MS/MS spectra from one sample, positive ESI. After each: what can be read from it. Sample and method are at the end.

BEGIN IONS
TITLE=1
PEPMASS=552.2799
133.056 8
155.079 8
211.138 8 C6H19N4O4+
229.156 55
296.138 11
297.134 9
342.141 18
439.196 100
440.192 24
552.278 74 C27H39N5NaO6+ (precursor)
END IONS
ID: Ion formula probably C27H39N5NaO6+. This ion alone may not settle the call. Eluted at 2.9 min.

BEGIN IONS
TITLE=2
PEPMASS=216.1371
120.040 2
134.103 2
158.058 8 C10H8NO+ (C4H10 lost)
159.067 100
160.069 9
161.077 3
171.038 2
172.074 11 C11H10NO+ (C3H8 lost)
173.079 5
216.137 75 C14H18NO+ (precursor)
END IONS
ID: Tentatively Pseudane V, CCCCCc1cc(=O)c2ccccc2[nH]1 (C14H17NO, [M+H]+). Eluted at 3.3 min.
Structure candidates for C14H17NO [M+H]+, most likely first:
- 0.54 Pseudane V, CCCCCc1cc(=O)c2ccccc2[nH]1
- 0.10 2-isopentylquinoline-4-one, CC(C)CCc1cc(=O)c2ccccc2[nH]1
- 0.36 not listed

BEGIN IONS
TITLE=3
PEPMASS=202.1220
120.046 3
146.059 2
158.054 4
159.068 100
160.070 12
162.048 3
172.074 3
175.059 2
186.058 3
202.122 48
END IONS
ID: Tentatively 2-butyl-1H-quinolin-4-one, CCCCc1cc(=O)c2ccccc2[nH]1 (C13H15NO, [M+H]+). This scan alone may not settle the call. Eluted at 2.9 min.
Structure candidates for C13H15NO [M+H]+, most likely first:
- 0.50 2-butyl-1H-quinolin-4-one, CCCCc1cc(=O)c2ccccc2[nH]1
- 0.03 2-(2-methylpropyl)-1H-quinolin-4-one, CC(C)Cc1cc(=O)c2ccccc2[nH]1
- 0.47 not listed

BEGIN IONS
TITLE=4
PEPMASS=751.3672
136.072 25 C3H10N3O3+
169.134 50 C9H17N2O+
233.128 51 C13H17N2O2+
261.125 40
263.139 100
264.143 30
326.169 43
461.239 33
489.234 88
490.231 22
END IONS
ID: Ion formula probably C38H51N6O10+. Eluted at 2.8 min.
Structure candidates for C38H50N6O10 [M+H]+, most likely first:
- 0.21 CC(C)C(NC(=O)C(N)Cc1ccc(O)cc1)C(=O)N1CCCC1C(=O)NC(CCC(=O)O)C(=O)N1CCCC1C(=O)NC(Cc1ccccc1)C(=O)O
- 0.11 CC(C)C(NC(=O)C1CCCN1C(=O)C(N)Cc1ccc(O)cc1)C(=O)NC(CCC(=O)O)C(=O)N1CCCC1C(=O)NC(Cc1ccccc1)C(=O)O
- 0.05 beta-Casomorphin (1-6), CC(C)C(NC(=O)C(Cc1ccccc1)NC(=O)C1CCCN1C(=O)C(N)Cc1ccc(O)cc1)C(=O)NC(CCC(=O)O)C(=O)N1CCCC1C(=O)O
- 0.63 not listed

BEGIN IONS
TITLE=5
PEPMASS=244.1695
146.057 2
158.058 2
159.067 56
160.070 5
172.075 15 C11H10NO+ (C5H12 lost)
173.080 4
184.074 6
185.080 4
242.153 4
244.169 100 C16H22NO+ (precursor)
END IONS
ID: Ion formula probably C16H22NO+. This scan alone may not settle the call. Eluted at 3.7 min.

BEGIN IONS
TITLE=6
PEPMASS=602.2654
120.081 13 C8H10N+
167.081 17 C8H11N2O2+
217.133 100 C13H17N2O+
229.151 14
243.079 17
245.128 24 C14H17N2O2+
251.129 11
257.096 11
326.201 11
340.131 30
END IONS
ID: Ion C29H40N5O7S+, likely [M+H]+ of C29H39N5O7S; structure open. This scan alone may not settle the call. Eluted at 3.0 min.
Structure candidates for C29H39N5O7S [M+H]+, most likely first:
- 0.18 CSCCC(NC(=O)C1CCC(=O)N1)C(=O)N1CCCC1C(=O)NC(Cc1ccccc1)C(=O)N1CCCC1C(=O)O (in silico)
- 0.82 not listed

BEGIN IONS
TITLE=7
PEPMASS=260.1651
146.057 10
147.066 13
174.056 3 C10H8NO2+ (C6H14 lost)
175.062 56
176.065 6
186.053 15
187.057 4
188.070 13 C11H10NO2+ (C5H12 lost)
258.148 14
260.164 100 C16H22NO2+ (precursor)
END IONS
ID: Ion C16H22NO2+, likely [M+H]+ of C16H21NO2; structure open. Eluted at 4.4 min.
Structure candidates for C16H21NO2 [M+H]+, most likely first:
- 0.39 2-heptyl-3-hydroxy-4(1H)-Quinolone, CCCCCCCc1nc2ccccc2c(O)c1O
- 0.61 not listed

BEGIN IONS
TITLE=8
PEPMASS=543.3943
270.184 21 C18H24NO+
271.187 3
272.202 100 C18H26NO+
273.205 13
274.206 1
END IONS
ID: Ion formula probably C36H51N2O2+. Eluted at 4.6 min.

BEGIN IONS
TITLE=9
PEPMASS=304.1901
158.058 14 C10H8NO+
159.064 15
172.073 9 C11H10NO+
174.052 7 C10H8NO2+
175.060 19
176.068 9
184.074 15
198.092 12
286.179 100 C18H24NO2+ (H2O lost)
287.183 16
END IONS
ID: Ion formula probably C18H26NO3+. This scan alone may not settle the call. Eluted at 4.1 min.

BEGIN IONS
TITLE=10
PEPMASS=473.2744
70.065 6 C4H8N+
120.082 7 C8H10N+
183.147 14 C10H19N2O+
211.142 8 C11H19N2O2+
215.136 7 C10H19N2O3+
217.134 45 C13H17N2O+
229.154 100 C11H21N2O3+
230.152 13
245.129 19
365.094 5
END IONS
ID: Ion C25H37N4O5+, likely [M+H]+ of C25H36N4O5; structure open. Class: Polypeptides. This scan alone may not settle the call. Eluted at 2.9 min.
Structure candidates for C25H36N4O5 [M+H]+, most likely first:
- 0.15 CCC(C)C(NC(=O)C1CCCN1C(=O)C(Cc1ccccc1)NC(=O)C1CCCN1)C(=O)O (in silico)
- 0.03 CC(C)CC(NC(=O)C1CCCN1C(=O)C(Cc1ccccc1)NC(=O)C1CCCN1)C(=O)O (in silico)
- 0.82 not listed

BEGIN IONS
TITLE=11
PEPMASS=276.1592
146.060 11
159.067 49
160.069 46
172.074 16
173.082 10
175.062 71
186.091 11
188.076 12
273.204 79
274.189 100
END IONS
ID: Ion formula probably C16H22NO3+. This scan alone may not settle the call. Much of the strong signal is not assigned to this ion. Eluted at 4.4 min.

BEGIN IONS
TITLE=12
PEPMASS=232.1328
147.068 10
158.058 18 C10H8NO+ (C4H10O lost)
159.066 78
162.048 33
172.078 30
175.062 34
176.068 19 C10H10NO2+ (C4H8 lost)
186.091 39 C12H12NO+ (C2H6O lost)
230.155 12
232.134 100 C14H18NO2+ (precursor)
END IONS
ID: Ion C14H18NO2+, likely [M+H]+ of C14H17NO2; structure open. This scan alone may not settle the call. Eluted at 3.5 min.
Structure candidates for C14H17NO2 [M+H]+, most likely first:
- 0.30 1-hydroxy-2-pentylquinolin-4-one, CCCCCc1cc(=O)c2ccccc2n1O
- 0.70 not listed

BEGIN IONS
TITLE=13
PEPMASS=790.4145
120.083 14
229.152 56 C11H21N2O3+
230.154 20
233.123 18 C8H17N4O4+
261.122 25 C14H17N2O3+
286.171 32 C8H24N5O6+
383.227 100
384.229 15
530.293 19
790.422 30
END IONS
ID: [M+H]+ of C41H55N7O9; a weak lead is CCC(C)C(NC(=O)C1CCCN1C(=O)CNC(=O)C1CCCN1C(=O)C(Cc1ccccc1)NC(=O)C1CCCN1C(=O)C(N)Cc1ccc(O)cc1)C(=O)O or something close to it. Eluted at 3.0 min.
Structure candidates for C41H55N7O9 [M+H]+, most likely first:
- 0.40 CCC(C)C(NC(=O)C1CCCN1C(=O)CNC(=O)C1CCCN1C(=O)C(Cc1ccccc1)NC(=O)C1CCCN1C(=O)C(N)Cc1ccc(O)cc1)C(=O)O
- 0.04 CC(C)CC(NC(=O)C1CCCN1C(=O)CNC(=O)C1CCCN1C(=O)C(Cc1ccccc1)NC(=O)C1CCCN1C(=O)C(N)Cc1ccc(O)cc1)C(=O)O (in silico)
- 0.56 not listed

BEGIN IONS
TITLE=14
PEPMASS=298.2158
145.050 5
159.065 34
160.072 6
172.073 44 C11H10NO+
173.081 13
184.075 6 C12H10NO+
186.092 4 C12H12NO+
212.100 3
296.204 7
298.213 100 C20H28NO+ (precursor)
END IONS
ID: [M+H]+ of C20H27NO; a weak lead is CCCCCCCCC=CCc1cc(=O)c2ccccc2[nH]1 or something close to it. Eluted at 4.4 min.
Structure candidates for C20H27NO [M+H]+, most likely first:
- 0.51 CCCCCCCCC=CCc1cc(=O)c2ccccc2[nH]1
- 0.06 2-[(E)-dec-1-enyl]-1-methylquinolin-4-one, CCCCCCCCC=Cc1cc(=O)c2ccccc2n1C
- 0.04 2-octyl-1-prop-1-enylquinolin-4-one, CC=Cn1c(CCCCCCCC)cc(=O)c2ccccc21
- 0.39 not listed

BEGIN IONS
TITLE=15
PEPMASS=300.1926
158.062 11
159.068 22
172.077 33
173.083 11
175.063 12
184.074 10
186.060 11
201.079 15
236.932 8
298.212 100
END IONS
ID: Ion C19H26NO2+, likely [M+H]+ of C19H25NO2; structure open. Eluted at 4.1 min.

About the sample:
Organism: Pseudomonas aeruginosa
Instrument: microTOF LC
Sample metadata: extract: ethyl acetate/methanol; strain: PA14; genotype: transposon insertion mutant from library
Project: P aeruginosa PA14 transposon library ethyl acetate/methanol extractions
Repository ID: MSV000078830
